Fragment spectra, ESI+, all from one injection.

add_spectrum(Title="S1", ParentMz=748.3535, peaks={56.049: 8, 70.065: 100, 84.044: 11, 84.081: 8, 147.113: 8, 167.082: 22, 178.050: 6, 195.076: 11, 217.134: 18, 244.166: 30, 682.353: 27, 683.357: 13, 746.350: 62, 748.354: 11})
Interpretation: Small ions: 167.082 C8H11N2O2+, 147.113 C6H15N2O2+, 84.081 C5H10N+, 84.044 C4H6NO+, 70.065 C4H8N+, 56.049 C3H6N+. Possible markers: 70.065 (proline immonium). RT = 7.7 min

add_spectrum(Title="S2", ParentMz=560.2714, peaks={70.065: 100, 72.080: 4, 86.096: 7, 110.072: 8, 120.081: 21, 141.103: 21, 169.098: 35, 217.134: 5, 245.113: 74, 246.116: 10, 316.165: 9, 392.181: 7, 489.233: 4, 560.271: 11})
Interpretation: [M+H]+ of C27H37N5O8; probably CC(N)C(=O)N1CCCC1C(=O)NC(Cc1ccccc1)C(=O)N1CCCC1C(=O)NC(CCC(=O)O)C(=O)O or a near isomer. Class: Polypeptides. Estimated probability 0.76. RT = 7.7 min.
Assigned peaks: 70.065: C4H8N+ | 86.096: C5H12N+ | 110.072: C5H8N3+ | 120.081: C8H10N+ | 141.103: C7H13N2O+ | 169.098: C8H13N2O2+ | 217.134: C13H17N2O+ | 245.113: C10H17N2O5+ | 316.165: C17H22N3O3+ | 392.181: C19H26N3O6+ | 489.233: C24H33N4O7+ loss of C3H5NO | 560.271: C27H38N5O8+ (precursor)
Ranked candidates for C27H37N5O8 [M+H]+: CC(N)C(=O)N1CCCC1C(=O)NC(Cc1ccccc1)C(=O)N1CCCC1C(=O)NC(CCC(=O)O)C(=O)O: 0.76 | something else: 0.24

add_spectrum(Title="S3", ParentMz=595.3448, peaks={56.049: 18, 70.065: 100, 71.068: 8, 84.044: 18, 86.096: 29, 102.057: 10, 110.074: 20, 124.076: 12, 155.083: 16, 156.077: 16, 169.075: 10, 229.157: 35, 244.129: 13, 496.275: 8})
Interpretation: Small ions: 156.077 C6H10N3O2+, 124.076 C7H10NO+, 70.065 C4H8N+. Possible markers: 70.065 (proline immonium). RT = 7.7 min

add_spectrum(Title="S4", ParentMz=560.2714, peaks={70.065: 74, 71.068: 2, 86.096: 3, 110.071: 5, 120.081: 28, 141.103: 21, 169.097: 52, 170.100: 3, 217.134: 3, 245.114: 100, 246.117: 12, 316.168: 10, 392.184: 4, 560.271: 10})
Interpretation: [M+H]+ of C27H37N5O8; probably CC(N)C(=O)N1CCCC1C(=O)NC(Cc1ccccc1)C(=O)N1CCCC1C(=O)NC(CCC(=O)O)C(=O)O or a near isomer. Class: Polypeptides. Estimated probability 0.76. RT = 7.7 min.
Assigned peaks: 70.065: C4H8N+ | 110.071: C5H8N3+ | 120.081: C8H10N+ | 141.103: C7H13N2O+ | 169.097: C8H13N2O2+ | 245.114: C10H17N2O5+ | 560.271: C27H38N5O8+ (precursor)
Ranked candidates for C27H37N5O8 [M+H]+: CC(N)C(=O)N1CCCC1C(=O)NC(Cc1ccccc1)C(=O)N1CCCC1C(=O)NC(CCC(=O)O)C(=O)O: 0.76 | something else: 0.24

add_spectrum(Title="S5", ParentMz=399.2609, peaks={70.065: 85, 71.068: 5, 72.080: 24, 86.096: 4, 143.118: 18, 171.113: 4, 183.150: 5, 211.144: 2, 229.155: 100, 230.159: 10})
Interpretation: Tentatively CCC(C)C(NC(=O)C1CCCN1C(=O)C(NC(=O)C(C)N)C(C)C)C(=O)O or a related isomer (C19H34N4O5, [M+H]+). Estimated probability 0.52. RT = 7.7 min.
Assigned peaks: 70.065: C4H8N+ | 72.080: C4H10N+ | 86.096: C5H12N+ | 143.118: C7H15N2O+ | 183.150: C10H19N2O+ | 229.155: C11H21N2O3+
Ranked candidates for C19H34N4O5 [M+H]+: CCC(C)C(NC(=O)C1CCCN1C(=O)C(NC(=O)C(C)N)C(C)C)C(=O)O: 0.36 | CC(C)CC(NC(=O)C1CCCN1C(=O)C(NC(=O)C(C)N)C(C)C)C(=O)O (in silico): 0.03 | something else: 0.61

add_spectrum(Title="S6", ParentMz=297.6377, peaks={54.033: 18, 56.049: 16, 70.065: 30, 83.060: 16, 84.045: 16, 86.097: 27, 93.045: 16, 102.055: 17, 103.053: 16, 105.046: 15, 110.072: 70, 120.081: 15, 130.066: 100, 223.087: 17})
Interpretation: Small ions: 93.045 C5H5N2+, 86.097 C5H12N+, 84.045 C4H6NO+, 83.060 C4H7N2+, 70.065 C4H8N+, 56.049 C3H6N+. Possible markers: 86.097 (leucine or isoleucine immonium), 84.045 (glutamate or glutamine fragment), 70.065 (proline immonium). RT = 7.7 min

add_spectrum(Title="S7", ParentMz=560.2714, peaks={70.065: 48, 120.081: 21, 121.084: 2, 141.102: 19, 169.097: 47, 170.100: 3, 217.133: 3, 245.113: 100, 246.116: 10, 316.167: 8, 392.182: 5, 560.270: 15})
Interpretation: [M+H]+ of C27H37N5O8; probably CC(N)C(=O)N1CCCC1C(=O)NC(Cc1ccccc1)C(=O)N1CCCC1C(=O)NC(CCC(=O)O)C(=O)O or a near isomer. Class: Polypeptides. Estimated probability 0.77. RT = 7.7 min.
Assigned peaks: 70.065: C4H8N+ | 120.081: C8H10N+ | 141.102: C7H13N2O+ | 169.097: C8H13N2O2+ | 245.113: C10H17N2O5+ | 316.167: C17H22N3O3+ | 392.182: C19H26N3O6+ | 560.270: C27H38N5O8+ (precursor)
Ranked candidates for C27H37N5O8 [M+H]+: CC(N)C(=O)N1CCCC1C(=O)NC(Cc1ccccc1)C(=O)N1CCCC1C(=O)NC(CCC(=O)O)C(=O)O: 0.77 | something else: 0.23

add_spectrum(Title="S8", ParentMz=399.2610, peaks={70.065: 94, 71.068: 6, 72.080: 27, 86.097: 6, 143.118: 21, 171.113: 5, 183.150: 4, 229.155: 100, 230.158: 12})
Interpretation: Tentatively CCC(C)C(NC(=O)C1CCCN1C(=O)C(NC(=O)C(C)N)C(C)C)C(=O)O or a related isomer (C19H34N4O5, [M+H]+). Estimated probability 0.52. RT = 7.7 min.
Assigned peaks: 70.065: C4H8N+ | 72.080: C4H10N+ | 86.097: C5H12N+ | 143.118: C7H15N2O+ | 171.113: C8H15N2O2+ | 183.150: C10H19N2O+ | 229.155: C11H21N2O3+
Ranked candidates for C19H34N4O5 [M+H]+: CCC(C)C(NC(=O)C1CCCN1C(=O)C(NC(=O)C(C)N)C(C)C)C(=O)O: 0.36 | CC(C)CC(NC(=O)C1CCCN1C(=O)C(NC(=O)C(C)N)C(C)C)C(=O)O (in silico): 0.03 | something else: 0.61

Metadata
Species: Pseudomonas aeruginosa
MS platform: timsTOF Pro
Study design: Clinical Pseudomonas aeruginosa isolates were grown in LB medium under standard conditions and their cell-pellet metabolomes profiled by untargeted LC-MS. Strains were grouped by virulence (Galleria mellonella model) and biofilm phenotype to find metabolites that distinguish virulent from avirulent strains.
Run details: strain: isolate MHH17704; method: reversed-phase C18 LC-MS, ESI positive, timsTOF Pro; time: grown to OD600 about 2; material: bacterial cell pellet; extract: methanol; medium: LB medium
Title: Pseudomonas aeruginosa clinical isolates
